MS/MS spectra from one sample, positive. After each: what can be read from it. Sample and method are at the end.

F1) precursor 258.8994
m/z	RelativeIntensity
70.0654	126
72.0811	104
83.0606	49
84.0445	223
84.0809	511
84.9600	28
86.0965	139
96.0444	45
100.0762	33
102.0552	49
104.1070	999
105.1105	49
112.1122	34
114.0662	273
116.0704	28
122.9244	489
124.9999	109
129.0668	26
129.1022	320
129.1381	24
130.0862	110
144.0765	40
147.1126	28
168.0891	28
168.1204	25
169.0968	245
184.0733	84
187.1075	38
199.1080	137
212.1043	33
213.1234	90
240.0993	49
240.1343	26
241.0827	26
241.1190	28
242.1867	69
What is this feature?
Unassigned. Observed at 0.2 min.

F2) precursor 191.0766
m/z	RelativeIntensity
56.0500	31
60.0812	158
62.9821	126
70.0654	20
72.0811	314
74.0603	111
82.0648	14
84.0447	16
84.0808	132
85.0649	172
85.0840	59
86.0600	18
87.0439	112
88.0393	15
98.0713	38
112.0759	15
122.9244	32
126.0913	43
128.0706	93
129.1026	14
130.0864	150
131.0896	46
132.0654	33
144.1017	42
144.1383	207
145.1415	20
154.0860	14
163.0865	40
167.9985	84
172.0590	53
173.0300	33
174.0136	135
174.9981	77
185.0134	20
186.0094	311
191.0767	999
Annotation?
No annotation. Observed at 0.2 min.

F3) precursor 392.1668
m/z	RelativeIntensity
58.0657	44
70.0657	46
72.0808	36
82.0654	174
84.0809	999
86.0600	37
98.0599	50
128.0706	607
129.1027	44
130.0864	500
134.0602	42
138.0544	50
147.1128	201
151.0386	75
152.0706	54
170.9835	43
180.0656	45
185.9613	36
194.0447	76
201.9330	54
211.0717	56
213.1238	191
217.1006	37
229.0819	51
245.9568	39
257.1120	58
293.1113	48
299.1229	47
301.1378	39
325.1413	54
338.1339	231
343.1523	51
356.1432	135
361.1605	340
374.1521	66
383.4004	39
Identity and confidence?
Low-mass fragments fit 152.0706 C8H10NO2+, 147.1128 C6H15N2O2+, 130.0864 C6H12NO2+, 128.0706 C6H10NO2+, 84.0809 C5H10N+, 82.0654 C5H8N+. Often a marker: 84.0809 (lysine or pipecolate immonium); isomers are possible. Candidate ion formulas, none certain: C16H30N3O4S2+ (86% of fragment height); C15H26N3O9+ (83% of fragment height). Observed at 0.3 min.

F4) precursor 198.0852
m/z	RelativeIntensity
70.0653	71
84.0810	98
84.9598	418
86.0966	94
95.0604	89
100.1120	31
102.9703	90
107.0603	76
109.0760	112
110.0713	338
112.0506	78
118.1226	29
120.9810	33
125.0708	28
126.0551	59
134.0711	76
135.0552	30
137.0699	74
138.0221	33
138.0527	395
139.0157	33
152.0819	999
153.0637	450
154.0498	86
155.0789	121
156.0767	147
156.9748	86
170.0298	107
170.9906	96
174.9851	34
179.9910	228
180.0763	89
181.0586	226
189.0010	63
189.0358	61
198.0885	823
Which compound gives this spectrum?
Neutral losses: NH3 to 181.0586, HNCO to 155.0789, CH3NO to 153.0637. Low-mass fragments fit 156.0767 C6H10N3O2+, 134.0711 C7H8N3+, 70.0653 C4H8N+. Observed at 0.3 min.

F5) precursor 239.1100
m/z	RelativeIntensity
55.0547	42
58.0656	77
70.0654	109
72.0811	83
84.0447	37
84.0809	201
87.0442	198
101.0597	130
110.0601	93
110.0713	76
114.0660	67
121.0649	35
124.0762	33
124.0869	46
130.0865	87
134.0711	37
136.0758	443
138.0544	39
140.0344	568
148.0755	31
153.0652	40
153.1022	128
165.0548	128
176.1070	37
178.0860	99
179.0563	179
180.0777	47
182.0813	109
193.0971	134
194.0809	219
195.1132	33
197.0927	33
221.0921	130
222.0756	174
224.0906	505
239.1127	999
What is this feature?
Low-mass fragments fit 130.0865 C6H12NO2+, 124.0869 C6H10N3+, 121.0649 C8H9O+, 114.0660 C4H8N3O+, 110.0713 C5H8N3+, 110.0601 C6H8NO+, 101.0597 C5H9O2+, 87.0442 C4H7O2+, 84.0809 C5H10N+, 84.0447 C4H6NO+, 72.0811 C4H10N+, 70.0654 C4H8N+, 58.0656 C3H8N+, 55.0547 C4H7+. Often a marker: 84.0809 (lysine or pipecolate immonium), 70.0654 (proline immonium); isomers are possible. Observed at 0.4 min.

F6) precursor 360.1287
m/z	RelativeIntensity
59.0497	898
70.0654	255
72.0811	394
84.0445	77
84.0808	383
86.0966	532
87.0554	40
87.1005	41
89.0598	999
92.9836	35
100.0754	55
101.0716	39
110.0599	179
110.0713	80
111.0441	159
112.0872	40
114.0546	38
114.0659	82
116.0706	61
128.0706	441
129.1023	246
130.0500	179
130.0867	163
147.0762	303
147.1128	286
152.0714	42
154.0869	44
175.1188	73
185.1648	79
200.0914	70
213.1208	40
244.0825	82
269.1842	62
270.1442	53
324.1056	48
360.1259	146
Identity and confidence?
Low-mass fragments fit 147.1128 C6H15N2O2+, 147.0762 C5H11N2O3+, 130.0867 C6H12NO2+, 130.0500 C5H8NO3+, 129.1023 C6H13N2O+, 128.0706 C6H10NO2+, 116.0706 C5H10NO2+, 114.0659 C4H8N3O+, 111.0441 C6H7O2+, 110.0713 C5H8N3+, 110.0599 C6H8NO+, 89.0598 C4H9O2+, 86.0966 C5H12N+, 84.0808 C5H10N+, 84.0445 C4H6NO+, 72.0811 C4H10N+, 70.0654 C4H8N+, 59.0497 C3H7O+. Often a marker: 89.0598 (polyethylene glycol unit), 86.0966 (leucine or isoleucine immonium), 84.0808 (lysine or pipecolate immonium); isomers are possible. Observed at 0.4 min.

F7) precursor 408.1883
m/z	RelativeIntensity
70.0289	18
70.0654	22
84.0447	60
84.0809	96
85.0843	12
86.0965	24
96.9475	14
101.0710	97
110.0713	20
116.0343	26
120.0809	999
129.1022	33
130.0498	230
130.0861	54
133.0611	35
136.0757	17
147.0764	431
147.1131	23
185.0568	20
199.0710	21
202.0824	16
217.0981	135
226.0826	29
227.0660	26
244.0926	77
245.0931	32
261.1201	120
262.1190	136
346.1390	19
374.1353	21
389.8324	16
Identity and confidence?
Likely Phe-Asn-Gln, NC(=O)CCC(NC(=O)C(CC(N)=O)NC(=O)C(N)Cc1ccccc1)C(=O)O or a close isomer (C18H25N5O6, [M+H]+). Class: Polypeptides. Observed at 0.4 min.
Ranked candidates for C18H25N5O6 [M+H]+: Phe-Asn-Gln, NC(=O)CCC(NC(=O)C(CC(N)=O)NC(=O)C(N)Cc1ccccc1)C(=O)O (75%); something else (25%)
Peak formulas, by exact mass: 262.1190 C13H16N3O3+; 261.1201 C9H17N4O5+; 244.0926 C9H14N3O5+; 217.0981 C12H13N2O2+; 147.0764 C5H11N2O3+; 130.0861 C6H12NO2+; 130.0498 C5H8NO3+; 120.0809 C8H10N+; 101.0710 C4H9N2O+; 84.0809 C5H10N+; 84.0447 C4H6NO+

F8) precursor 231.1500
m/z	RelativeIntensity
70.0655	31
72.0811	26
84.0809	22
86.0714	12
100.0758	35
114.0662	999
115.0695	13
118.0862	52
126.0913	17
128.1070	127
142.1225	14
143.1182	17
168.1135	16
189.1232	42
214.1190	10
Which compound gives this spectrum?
Unknown. Observed at 0.5 min.

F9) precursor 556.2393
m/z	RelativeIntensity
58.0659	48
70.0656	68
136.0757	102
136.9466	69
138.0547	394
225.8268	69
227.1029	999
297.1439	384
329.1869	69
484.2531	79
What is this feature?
Low-mass fragments fit 136.0757 C8H10NO+, 70.0656 C4H8N+. Observed at 0.5 min.

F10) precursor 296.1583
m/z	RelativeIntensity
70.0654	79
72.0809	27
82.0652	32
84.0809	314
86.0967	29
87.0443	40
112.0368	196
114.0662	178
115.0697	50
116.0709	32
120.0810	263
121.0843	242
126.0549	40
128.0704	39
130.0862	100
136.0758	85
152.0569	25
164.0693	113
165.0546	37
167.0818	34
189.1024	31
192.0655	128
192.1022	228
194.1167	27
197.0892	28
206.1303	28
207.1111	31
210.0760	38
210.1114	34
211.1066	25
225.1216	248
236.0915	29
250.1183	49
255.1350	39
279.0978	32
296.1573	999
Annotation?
Ion C12H23N3NaO4+, likely [M+Na]+ of C12H23N3O4; structure open. This ion alone may not settle the call. Observed at 0.5 min.
Peak formulas, by exact mass: 296.1573 precursor; 255.1350 C12H19N2O4+; 225.1216 C9H18N2NaO3+; 207.1111 C9H16N2NaO2+; 197.0892 C7H14N2NaO3+; 194.1167 C11H16NO2+; 192.1022 C11H14NO2+; 189.1024 C11H13N2O+; 167.0818 C8H11N2O2+; 165.0546 C9H9O3+; 136.0758 C8H10NO+; 130.0862 C6H12NO2+; 128.0704 C6H10NO2+; 126.0549 C6H8NO2+; 120.0810 C8H10N+; 114.0662 C4H8N3O+; 112.0368 C3H7NNaO2+; 87.0443 C4H7O2+; 86.0967 C5H12N+; 84.0809 C5H10N+; 82.0652 C5H8N+; 72.0809 C4H10N+; 70.0654 C4H8N+

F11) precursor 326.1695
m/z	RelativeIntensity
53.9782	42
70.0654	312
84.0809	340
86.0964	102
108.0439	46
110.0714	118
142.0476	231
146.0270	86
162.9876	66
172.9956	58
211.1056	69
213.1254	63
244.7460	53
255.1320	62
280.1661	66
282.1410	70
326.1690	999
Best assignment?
Ion formula probably C13H25N3NaO5+. This ion alone may not settle the call. Observed at 0.6 min.
Peak formulas, by exact mass: 326.1690 precursor; 255.1320 C10H20N2NaO4+; 211.1056 C8H16N2NaO3+; 142.0476 C4H9NNaO3+; 110.0714 C5H8N3+; 108.0439 C6H6NO+; 86.0964 C5H12N+; 84.0809 C5H10N+; 70.0654 C4H8N+

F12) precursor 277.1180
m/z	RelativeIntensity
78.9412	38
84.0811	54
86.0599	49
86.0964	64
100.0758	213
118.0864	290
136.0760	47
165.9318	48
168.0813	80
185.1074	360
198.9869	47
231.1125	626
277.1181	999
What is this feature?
Ion C14H17N2O4+, likely [M+H]+ of C14H16N2O4; structure open. A better scan would help confirm this. Observed at 0.7 min.
Peak formulas, by exact mass: 277.1181 precursor; 231.1125 C13H15N2O2+; 185.1074 C12H13N2+; 168.0813 C12H10N+; 136.0760 C8H10NO+; 118.0864 C5H12NO2+; 100.0758 C5H10NO+; 86.0964 C5H12N+; 86.0599 C4H8NO+; 84.0811 C5H10N+

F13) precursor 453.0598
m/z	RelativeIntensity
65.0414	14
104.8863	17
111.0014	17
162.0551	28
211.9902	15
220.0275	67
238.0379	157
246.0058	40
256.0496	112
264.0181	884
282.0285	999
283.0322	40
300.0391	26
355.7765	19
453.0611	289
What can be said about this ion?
Candidate ion formulas, none certain: C18H17N2O10S+ (91% of fragment height). Top candidate: [M+H]+ of C18H16N2O10S. If C18H17N2O10S+: peaks explained: 282.0285 C8H12NO8S+, 264.0181 C8H10NO7S+, 246.0058 C8H8NO6S+, 220.0275 C7H10NO5S+. Observed at 1.6 min.

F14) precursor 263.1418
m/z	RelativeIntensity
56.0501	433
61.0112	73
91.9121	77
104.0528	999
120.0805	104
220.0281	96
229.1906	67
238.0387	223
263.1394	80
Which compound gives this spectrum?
Ion C11H23N2O3S+, likely [M+H]+ of C11H22N2O3S; structure open. Class: Carboxylic acids and derivatives. Observed at 1.8 min.
Ranked candidates for C11H22N2O3S [M+H]+: methionylisoleucine, CCC(C)C(NC(=O)C(N)CCSC)C(=O)O (30%); Met-Leu, CSCCC(N)C(=O)NC(CC(C)C)C(=O)O (17%); something else (53%)
Peak formulas, by exact mass: 263.1394 precursor; 120.0805 C8H10N+; 104.0528 C4H10NS+; 61.0112 C2H5S+; 56.0501 C3H6N+

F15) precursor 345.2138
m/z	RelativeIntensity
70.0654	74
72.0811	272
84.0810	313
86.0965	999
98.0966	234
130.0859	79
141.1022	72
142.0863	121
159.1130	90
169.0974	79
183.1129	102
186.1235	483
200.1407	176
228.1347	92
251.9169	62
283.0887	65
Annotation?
[M+H]+ of C15H28N4O5; a weak lead is Asn-Val-Ile, CCC(C)C(NC(=O)C(NC(=O)C(N)CC(N)=O)C(C)C)C(=O)O or something close to it. Observed at 2.1 min.
Peak formulas, by exact mass: 228.1347 C10H18N3O3+; 186.1235 C8H16N3O2+; 183.1129 C9H15N2O2+; 169.0974 C8H13N2O2+; 159.1130 C7H15N2O2+; 142.0863 C7H12NO2+; 141.1022 C7H13N2O+; 130.0859 C6H12NO2+; 98.0966 C6H12N+; 86.0965 C5H12N+; 84.0810 C5H10N+; 72.0811 C4H10N+; 70.0654 C4H8N+

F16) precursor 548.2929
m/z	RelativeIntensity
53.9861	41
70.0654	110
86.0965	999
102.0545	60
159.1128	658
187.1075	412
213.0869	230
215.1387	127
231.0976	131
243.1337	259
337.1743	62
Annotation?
Ion C23H42N5O10+, likely [M+H]+ of C23H41N5O10; structure open. Observed at 2.3 min.
Ranked candidates for C23H41N5O10 [M+H]+: CC(C)CC(NC(=O)C(NC(=O)C(N)CO)C(C)C)C(=O)NC(CCC(=O)O)C(=O)NC(C(=O)O)C(C)O (in silico) (14%); something else (86%)
Peak formulas, by exact mass: 243.1337 C11H19N2O4+; 231.0976 C9H15N2O5+; 215.1387 C10H19N2O3+; 213.0869 C9H13N2O4+; 187.1075 C8H15N2O3+; 159.1128 C7H15N2O2+; 102.0545 C4H8NO2+; 86.0965 C5H12N+; 70.0654 C4H8N+

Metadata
Organism or sample type: Mus musculus
Mass spectrometer: Q Exactive
Sample metadata: social defeat: SD; treatment: heat-killed Mycobacterium vaccae immunization (vs vehicle); material: feces; latitude and longitude as deposited: 40.10 N, 107.25 W; setting: chronic disruption of rhythms; method: C18 reverse phase, positive mode, Q Exactive; strain: C57BL/6N; time: day 62
Title: ONR Primary - Stool
Keywords: GNPS, stool, sleep, metabolomics
